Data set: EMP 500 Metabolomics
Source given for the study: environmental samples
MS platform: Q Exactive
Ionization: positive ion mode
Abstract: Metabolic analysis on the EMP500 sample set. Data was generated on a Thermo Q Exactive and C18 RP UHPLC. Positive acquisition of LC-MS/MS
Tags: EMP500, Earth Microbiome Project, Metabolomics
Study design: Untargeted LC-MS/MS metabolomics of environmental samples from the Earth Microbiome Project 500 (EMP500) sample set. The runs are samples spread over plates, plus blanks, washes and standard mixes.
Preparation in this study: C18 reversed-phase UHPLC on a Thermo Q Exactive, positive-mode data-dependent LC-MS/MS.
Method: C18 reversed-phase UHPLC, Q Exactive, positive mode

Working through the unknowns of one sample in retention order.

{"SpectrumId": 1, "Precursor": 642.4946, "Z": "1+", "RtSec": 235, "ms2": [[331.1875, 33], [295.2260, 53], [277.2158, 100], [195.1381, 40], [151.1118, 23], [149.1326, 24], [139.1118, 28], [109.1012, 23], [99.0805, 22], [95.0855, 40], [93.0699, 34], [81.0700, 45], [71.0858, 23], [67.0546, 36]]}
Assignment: Ion formula probably C36H68NO8+. Another ion of the same compound would help confirm this. (p = 0.87).
Peaks:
  67.0546 C5H7+
  71.0858 C5H11+
  81.0700 C6H9+
  93.0699 C7H9+
  95.0855 C7H11+
  99.0805 C6H11O+
  109.1012 C8H13+
  139.1118 C9H15O+
  149.1326 C11H17+
  151.1118 C10H15O+
  195.1381 C12H19O2+
  277.2158 C18H29O2+
  295.2260 C18H31O3+

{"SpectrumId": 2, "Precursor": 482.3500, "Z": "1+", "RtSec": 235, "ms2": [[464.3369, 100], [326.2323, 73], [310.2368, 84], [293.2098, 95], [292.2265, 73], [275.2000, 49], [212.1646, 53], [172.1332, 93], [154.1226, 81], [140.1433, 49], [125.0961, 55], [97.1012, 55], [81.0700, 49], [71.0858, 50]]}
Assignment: Fragments with one fitting formula: 140.1433 C9H18N+, 97.1012 C7H13+, 81.0700 C6H9+, 71.0858 C5H11+.

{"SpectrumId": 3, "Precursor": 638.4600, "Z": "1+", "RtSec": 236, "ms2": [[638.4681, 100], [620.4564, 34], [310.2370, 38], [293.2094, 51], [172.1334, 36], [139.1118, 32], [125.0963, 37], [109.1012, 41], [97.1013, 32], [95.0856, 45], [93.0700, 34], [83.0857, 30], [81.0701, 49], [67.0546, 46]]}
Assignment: Fragments with one fitting formula: 125.0963 C8H13O+, 109.1012 C8H13+, 97.1013 C7H13+, 95.0856 C7H11+, 93.0700 C7H9+, 83.0857 C6H11+, 81.0701 C6H9+, 67.0546 C5H7+.

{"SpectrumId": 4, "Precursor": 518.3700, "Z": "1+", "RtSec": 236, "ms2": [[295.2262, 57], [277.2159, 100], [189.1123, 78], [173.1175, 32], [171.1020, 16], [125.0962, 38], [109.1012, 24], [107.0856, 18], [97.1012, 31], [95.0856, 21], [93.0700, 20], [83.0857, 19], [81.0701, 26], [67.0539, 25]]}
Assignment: Candidate ion formulas, none certain: C27H52NO8+ (100% of fragment height). Fragments with one fitting formula: 173.1175 C9H17O3+, 171.1020 C9H15O3+, 109.1012 C8H13+, 107.0856 C8H11+, 97.1012 C7H13+, 95.0856 C7H11+, 93.0700 C7H9+, 83.0857 C6H11+, 81.0701 C6H9+, 67.0539 C5H7+.

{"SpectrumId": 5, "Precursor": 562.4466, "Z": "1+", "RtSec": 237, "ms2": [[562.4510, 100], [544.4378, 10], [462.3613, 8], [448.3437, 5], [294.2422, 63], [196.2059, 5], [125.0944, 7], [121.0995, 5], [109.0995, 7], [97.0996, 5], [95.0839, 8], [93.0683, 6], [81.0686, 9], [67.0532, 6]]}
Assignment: Losses from the precursor: H2O to 544.4378.

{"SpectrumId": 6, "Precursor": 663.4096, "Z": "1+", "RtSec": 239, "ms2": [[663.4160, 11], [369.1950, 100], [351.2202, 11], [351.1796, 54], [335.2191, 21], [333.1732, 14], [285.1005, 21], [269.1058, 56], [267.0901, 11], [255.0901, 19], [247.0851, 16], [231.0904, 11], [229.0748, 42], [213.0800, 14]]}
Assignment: No confident match or formula.

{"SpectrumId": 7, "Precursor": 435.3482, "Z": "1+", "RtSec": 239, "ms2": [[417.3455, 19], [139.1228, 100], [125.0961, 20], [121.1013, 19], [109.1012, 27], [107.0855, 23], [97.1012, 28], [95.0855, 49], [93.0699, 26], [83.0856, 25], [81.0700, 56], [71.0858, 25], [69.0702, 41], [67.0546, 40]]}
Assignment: Composition C27H47O4+; not identified further. (p = 0.97).
Peaks:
  67.0546 C5H7+
  69.0702 C5H9+
  71.0858 C5H11+
  81.0700 C6H9+
  83.0856 C6H11+
  93.0699 C7H9+
  95.0855 C7H11+
  97.1012 C7H13+
  107.0855 C8H11+
  109.1012 C8H13+
  125.0961 C8H13O+

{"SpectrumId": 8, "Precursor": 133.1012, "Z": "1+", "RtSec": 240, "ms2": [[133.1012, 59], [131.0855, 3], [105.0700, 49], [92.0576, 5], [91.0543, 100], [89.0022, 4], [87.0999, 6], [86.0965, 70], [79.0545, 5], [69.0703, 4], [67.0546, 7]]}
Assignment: Losses from the precursor: C2H4 to 105.0700, C3H6 to 91.0543. Fragments with one fitting formula: 105.0700 C8H9+, 91.0543 C7H7+, 79.0545 C6H7+, 67.0546 C5H7+. Often a marker: 91.0543 (benzyl or tropylium); isomers are possible.

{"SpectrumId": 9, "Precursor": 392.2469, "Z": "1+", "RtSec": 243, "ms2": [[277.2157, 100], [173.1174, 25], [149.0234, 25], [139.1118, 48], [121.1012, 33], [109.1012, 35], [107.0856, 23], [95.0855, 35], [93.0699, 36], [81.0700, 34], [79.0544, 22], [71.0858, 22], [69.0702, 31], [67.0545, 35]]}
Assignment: Candidate ion formulas, none certain: C19H38NO5S+ (100% of fragment height). The first would be C19H37NO5S as [M+H]+. If C19H38NO5S+: fragments: 277.2157 C18H29O2+, 173.1174 C9H17O3+, 149.0234 C8H5O3+, 139.1118 C9H15O+, 109.1012 C8H13+, 107.0856 C8H11+, 95.0855 C7H11+, 93.0699 C7H9+, 81.0700 C6H9+, 79.0544 C6H7+, 71.0858 C5H11+, 69.0702 C5H9+, 67.0545 C5H7+.

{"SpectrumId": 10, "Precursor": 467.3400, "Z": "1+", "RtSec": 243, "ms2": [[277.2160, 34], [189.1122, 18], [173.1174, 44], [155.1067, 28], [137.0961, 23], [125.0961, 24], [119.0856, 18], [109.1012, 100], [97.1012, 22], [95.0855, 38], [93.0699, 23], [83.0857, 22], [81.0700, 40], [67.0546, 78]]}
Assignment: Ion formula probably C27H47O6+. (p = 0.60).
Peaks:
  67.0546 C5H7+
  81.0700 C6H9+
  83.0857 C6H11+
  93.0699 C7H9+
  95.0855 C7H11+
  97.1012 C7H13+
  109.1012 C8H13+
  119.0856 C9H11+
  125.0961 C8H13O+
  137.0961 C9H13O+
  155.1067 C9H15O2+
  173.1174 C9H17O3+
  189.1122 C9H17O4+
  277.2160 C18H29O2+

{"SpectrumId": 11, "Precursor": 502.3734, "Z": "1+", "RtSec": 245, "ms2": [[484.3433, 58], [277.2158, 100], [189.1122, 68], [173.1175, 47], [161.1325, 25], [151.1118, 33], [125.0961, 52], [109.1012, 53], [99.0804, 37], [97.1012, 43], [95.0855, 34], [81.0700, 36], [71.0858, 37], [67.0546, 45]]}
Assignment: Ion formula probably C27H52NO7+. This scan alone may not settle the call. (p = 0.69).
Peaks:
  67.0546 C5H7+
  71.0858 C5H11+
  81.0700 C6H9+
  95.0855 C7H11+
  97.1012 C7H13+
  99.0804 C6H11O+
  109.1012 C8H13+
  125.0961 C8H13O+
  151.1118 C10H15O+
  161.1325 C12H17+
  173.1175 C9H17O3+
  189.1122 C9H17O4+
Candidates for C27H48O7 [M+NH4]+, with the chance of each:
  CC(CO)CCCC(C)C1C(O)C(O)C2C1(C)CCC1C3(C)CCC(O)C(O)C3C(O)CC12O (8%)
  CC(CO)CCCC(C)C1C(O)C(O)C2C1(C)CCC1C3(C)CCC(O)CC3C(O)C(O)C12O (6%)
  not listed (86%)

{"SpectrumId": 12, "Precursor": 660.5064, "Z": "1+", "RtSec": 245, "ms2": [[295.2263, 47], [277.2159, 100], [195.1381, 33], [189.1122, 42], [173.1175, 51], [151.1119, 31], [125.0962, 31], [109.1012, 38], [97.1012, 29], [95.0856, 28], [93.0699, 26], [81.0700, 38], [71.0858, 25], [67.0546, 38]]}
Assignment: Candidate ion formulas, none certain: C36H70NO9+ (100% of fragment height). Fragments with one fitting formula: 173.1175 C9H17O3+, 151.1119 C10H15O+, 109.1012 C8H13+, 97.1012 C7H13+, 95.0856 C7H11+, 93.0699 C7H9+, 81.0700 C6H9+, 71.0858 C5H11+, 67.0546 C5H7+.

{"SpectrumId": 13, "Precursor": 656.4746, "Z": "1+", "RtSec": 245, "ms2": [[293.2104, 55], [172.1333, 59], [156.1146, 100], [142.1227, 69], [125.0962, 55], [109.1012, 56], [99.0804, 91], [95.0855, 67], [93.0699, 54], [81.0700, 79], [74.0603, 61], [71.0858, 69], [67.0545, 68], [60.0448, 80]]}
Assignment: Candidate ion formulas, none certain: C36H66NO9+ (100% of fragment height). Fragments with one fitting formula: 125.0962 C8H13O+, 109.1012 C8H13+, 95.0855 C7H11+, 93.0699 C7H9+, 81.0700 C6H9+, 74.0603 C3H8NO+, 71.0858 C5H11+, 67.0545 C5H7+, 60.0448 C2H6NO+.

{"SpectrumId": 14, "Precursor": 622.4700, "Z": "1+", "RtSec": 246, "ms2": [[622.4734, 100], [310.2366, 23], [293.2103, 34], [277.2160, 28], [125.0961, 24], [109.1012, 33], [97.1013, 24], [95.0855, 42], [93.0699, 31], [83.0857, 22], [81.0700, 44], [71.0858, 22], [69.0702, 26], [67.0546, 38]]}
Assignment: Candidate ion formulas, none certain: C36H64NO7+ (100% of fragment height); C33H68NO7S+ (100% of fragment height). The first would be C36H63NO7 as [M+H]+. If C36H64NO7+: main product ions: 310.2366 C18H32NO3+, 293.2103 C18H29O3+, 277.2160 C18H29O2+, 125.0961 C8H13O+, 109.1012 C8H13+, 97.1013 C7H13+, 95.0855 C7H11+, 93.0699 C7H9+, 83.0857 C6H11+, 81.0700 C6H9+, 71.0858 C5H11+, 69.0702 C5H9+, 67.0546 C5H7+.

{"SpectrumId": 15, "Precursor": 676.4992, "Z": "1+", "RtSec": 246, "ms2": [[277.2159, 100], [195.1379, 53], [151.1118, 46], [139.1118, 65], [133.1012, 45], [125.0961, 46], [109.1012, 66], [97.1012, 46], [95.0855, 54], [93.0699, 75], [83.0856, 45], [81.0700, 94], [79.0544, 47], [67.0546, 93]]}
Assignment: Candidate ion formulas, none certain: C36H70NO10+ (100% of fragment height). Fragments with one fitting formula: 133.1012 C10H13+, 109.1012 C8H13+, 97.1012 C7H13+, 95.0855 C7H11+, 93.0699 C7H9+, 83.0856 C6H11+, 81.0700 C6H9+, 79.0544 C6H7+, 67.0546 C5H7+.

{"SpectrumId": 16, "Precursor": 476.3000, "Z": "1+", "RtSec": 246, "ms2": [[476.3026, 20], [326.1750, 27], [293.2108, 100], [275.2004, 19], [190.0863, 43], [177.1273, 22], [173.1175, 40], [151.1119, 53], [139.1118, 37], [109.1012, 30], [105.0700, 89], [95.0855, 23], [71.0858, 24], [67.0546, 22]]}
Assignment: Ion formula probably C27H42NO6+. (p = 0.83).
Peaks:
  67.0546 C5H7+
  71.0858 C5H11+
  95.0855 C7H11+
  105.0700 C8H9+
  109.1012 C8H13+
  139.1118 C9H15O+
  151.1119 C10H15O+
  173.1175 C9H17O3+
  177.1273 C12H17O+
  190.0863 C11H12NO2+
  275.2004 C18H27O2+
  293.2108 C18H29O3+
  476.3026 C27H42NO6+ precursor

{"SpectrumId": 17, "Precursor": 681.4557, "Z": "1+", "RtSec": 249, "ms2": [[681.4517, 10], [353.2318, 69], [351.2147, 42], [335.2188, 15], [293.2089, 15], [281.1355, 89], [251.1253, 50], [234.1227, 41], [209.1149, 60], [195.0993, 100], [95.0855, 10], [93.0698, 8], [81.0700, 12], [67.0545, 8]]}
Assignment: Fragments with one fitting formula: 95.0855 C7H11+, 93.0698 C7H9+, 81.0700 C6H9+, 67.0545 C5H7+.

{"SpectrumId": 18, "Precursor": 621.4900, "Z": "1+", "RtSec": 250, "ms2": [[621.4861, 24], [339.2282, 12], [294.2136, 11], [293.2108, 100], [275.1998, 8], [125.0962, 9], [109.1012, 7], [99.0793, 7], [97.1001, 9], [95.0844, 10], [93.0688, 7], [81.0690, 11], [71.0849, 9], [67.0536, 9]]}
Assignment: Fragments with one fitting formula: 109.1012 C8H13+, 81.0690 C6H9+, 71.0849 C5H11+, 67.0536 C5H7+.

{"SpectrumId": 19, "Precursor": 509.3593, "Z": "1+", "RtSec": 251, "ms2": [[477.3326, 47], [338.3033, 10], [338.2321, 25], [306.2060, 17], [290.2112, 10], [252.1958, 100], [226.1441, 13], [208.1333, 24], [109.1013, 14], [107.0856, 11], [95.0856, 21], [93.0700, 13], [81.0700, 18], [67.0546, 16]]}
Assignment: Candidate ion formulas, none certain: C28H49N2O6+ (96% of fragment height). The first would be C28H48N2O6 as [M+H]+. If C28H49N2O6+: fragments: 477.3326 C27H45N2O5+, 338.2321 C19H32NO4+, 306.2060 C18H28NO3+, 290.2112 C18H28NO2+, 252.1958 C15H26NO2+, 226.1441 C12H20NO3+, 208.1333 C12H18NO2+, 109.1013 C8H13+, 107.0856 C8H11+, 95.0856 C7H11+, 93.0700 C7H9+, 81.0700 C6H9+, 67.0546 C5H7+. Losses from the precursor: CH4O to 477.3326.

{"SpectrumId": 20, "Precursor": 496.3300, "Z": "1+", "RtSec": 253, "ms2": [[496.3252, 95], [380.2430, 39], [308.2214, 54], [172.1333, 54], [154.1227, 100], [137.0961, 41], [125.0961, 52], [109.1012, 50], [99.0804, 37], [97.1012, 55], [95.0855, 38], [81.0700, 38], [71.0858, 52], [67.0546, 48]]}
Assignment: Fragments with one fitting formula: 109.1012 C8H13+, 97.1012 C7H13+, 95.0855 C7H11+, 81.0700 C6H9+, 71.0858 C5H11+, 67.0546 C5H7+.

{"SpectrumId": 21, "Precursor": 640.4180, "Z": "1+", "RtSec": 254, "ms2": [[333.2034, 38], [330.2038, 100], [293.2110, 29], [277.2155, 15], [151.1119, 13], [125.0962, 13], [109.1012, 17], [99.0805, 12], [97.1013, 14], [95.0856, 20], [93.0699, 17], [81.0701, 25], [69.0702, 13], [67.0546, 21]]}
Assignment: Fragments with one fitting formula: 151.1119 C10H15O+, 125.0962 C8H13O+, 109.1012 C8H13+, 97.1013 C7H13+, 95.0856 C7H11+, 93.0699 C7H9+, 81.0701 C6H9+, 69.0702 C5H9+, 67.0546 C5H7+.

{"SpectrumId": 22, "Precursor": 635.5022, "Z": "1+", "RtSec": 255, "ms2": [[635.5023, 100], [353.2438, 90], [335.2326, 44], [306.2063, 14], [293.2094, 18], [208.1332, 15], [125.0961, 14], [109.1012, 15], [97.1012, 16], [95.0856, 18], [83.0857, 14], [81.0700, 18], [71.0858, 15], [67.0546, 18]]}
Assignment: Fragments with one fitting formula: 109.1012 C8H13+, 97.1012 C7H13+, 95.0856 C7H11+, 83.0857 C6H11+, 81.0700 C6H9+, 71.0858 C5H11+, 67.0546 C5H7+.

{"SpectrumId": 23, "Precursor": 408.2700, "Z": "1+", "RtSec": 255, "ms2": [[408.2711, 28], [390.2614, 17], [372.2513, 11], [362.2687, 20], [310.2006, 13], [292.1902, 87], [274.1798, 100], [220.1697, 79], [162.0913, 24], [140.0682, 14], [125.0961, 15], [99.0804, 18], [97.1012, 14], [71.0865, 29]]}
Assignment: Losses from the precursor: H2O to 390.2614. Fragments with one fitting formula: 97.1012 C7H13+.

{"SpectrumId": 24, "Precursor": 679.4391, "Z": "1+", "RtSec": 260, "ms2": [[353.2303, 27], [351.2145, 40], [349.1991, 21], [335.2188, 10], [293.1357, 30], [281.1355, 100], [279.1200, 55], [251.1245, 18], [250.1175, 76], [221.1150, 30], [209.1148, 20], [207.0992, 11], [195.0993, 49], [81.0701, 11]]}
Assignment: Candidate ion formulas, none certain: C36H64NaO10+ (100% of fragment height). Fragments with one fitting formula: 81.0701 C6H9+.

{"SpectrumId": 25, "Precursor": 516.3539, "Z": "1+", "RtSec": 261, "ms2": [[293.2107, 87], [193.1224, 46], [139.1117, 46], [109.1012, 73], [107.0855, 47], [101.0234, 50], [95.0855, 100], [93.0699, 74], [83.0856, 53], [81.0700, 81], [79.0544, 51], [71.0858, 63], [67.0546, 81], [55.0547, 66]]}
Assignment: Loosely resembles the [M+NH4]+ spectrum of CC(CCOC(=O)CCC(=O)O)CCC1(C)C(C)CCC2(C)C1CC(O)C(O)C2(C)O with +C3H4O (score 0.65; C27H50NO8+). Candidate ion formulas, none certain: C27H50NO8+ (100% of fragment height). Fragments with one fitting formula: 109.1012 C8H13+, 107.0855 C8H11+, 101.0234 C4H5O3+, 95.0855 C7H11+, 93.0699 C7H9+, 83.0856 C6H11+, 81.0700 C6H9+, 79.0544 C6H7+, 71.0858 C5H11+, 67.0546 C5H7+, 55.0547 C4H7+.

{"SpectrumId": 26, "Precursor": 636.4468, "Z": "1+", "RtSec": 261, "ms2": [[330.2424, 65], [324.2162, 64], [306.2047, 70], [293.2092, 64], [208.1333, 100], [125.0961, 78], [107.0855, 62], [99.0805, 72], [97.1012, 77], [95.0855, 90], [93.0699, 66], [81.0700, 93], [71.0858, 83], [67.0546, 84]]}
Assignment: Ion formula probably C36H62NO8+. (p = 0.58).
Peaks:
  67.0546 C5H7+
  71.0858 C5H11+
  81.0700 C6H9+
  93.0699 C7H9+
  95.0855 C7H11+
  97.1012 C7H13+
  99.0805 C6H11O+
  107.0855 C8H11+
  125.0961 C8H13O+
  208.1333 C12H18NO2+
  306.2047 C18H28NO3+
  324.2162 C18H30NO4+
  330.2424 C21H32NO2+

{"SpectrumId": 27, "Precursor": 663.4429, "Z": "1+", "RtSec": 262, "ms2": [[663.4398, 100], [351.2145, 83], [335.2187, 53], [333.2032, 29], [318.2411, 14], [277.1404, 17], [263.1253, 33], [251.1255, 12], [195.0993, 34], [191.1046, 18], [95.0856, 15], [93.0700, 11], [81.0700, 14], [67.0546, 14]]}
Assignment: Candidate ion formulas, none certain: C36H64NaO9+ (100% of fragment height). Fragments with one fitting formula: 95.0856 C7H11+, 93.0700 C7H9+, 81.0700 C6H9+, 67.0546 C5H7+.

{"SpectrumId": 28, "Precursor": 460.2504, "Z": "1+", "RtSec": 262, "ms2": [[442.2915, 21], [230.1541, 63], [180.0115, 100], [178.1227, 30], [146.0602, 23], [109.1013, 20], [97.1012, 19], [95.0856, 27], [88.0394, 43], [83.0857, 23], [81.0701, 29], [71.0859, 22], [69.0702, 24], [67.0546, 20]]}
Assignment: Candidate ion formulas, none certain: C26H38NO4S+ (96% of fragment height). The first would be C26H37NO4S as [M+H]+. If C26H38NO4S+: assigned ions: 230.1541 C15H20NO+, 180.0115 C8H6NO2S+, 178.1227 C11H16NO+, 146.0602 C9H8NO+, 109.1013 C8H13+, 97.1012 C7H13+, 95.0856 C7H11+, 88.0394 C3H6NO2+, 83.0857 C6H11+, 81.0701 C6H9+, 71.0859 C5H11+, 69.0702 C5H9+, 67.0546 C5H7+.

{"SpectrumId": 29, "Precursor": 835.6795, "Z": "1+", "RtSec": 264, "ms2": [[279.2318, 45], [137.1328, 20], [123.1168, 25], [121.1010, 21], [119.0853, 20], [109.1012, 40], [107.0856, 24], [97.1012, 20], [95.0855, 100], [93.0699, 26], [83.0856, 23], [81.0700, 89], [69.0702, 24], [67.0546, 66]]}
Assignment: Fragments with one fitting formula: 137.1328 C10H17+, 123.1168 C9H15+, 119.0853 C9H11+, 109.1012 C8H13+, 107.0856 C8H11+, 97.1012 C7H13+, 95.0855 C7H11+, 93.0699 C7H9+, 83.0856 C6H11+, 81.0700 C6H9+, 69.0702 C5H9+, 67.0546 C5H7+.
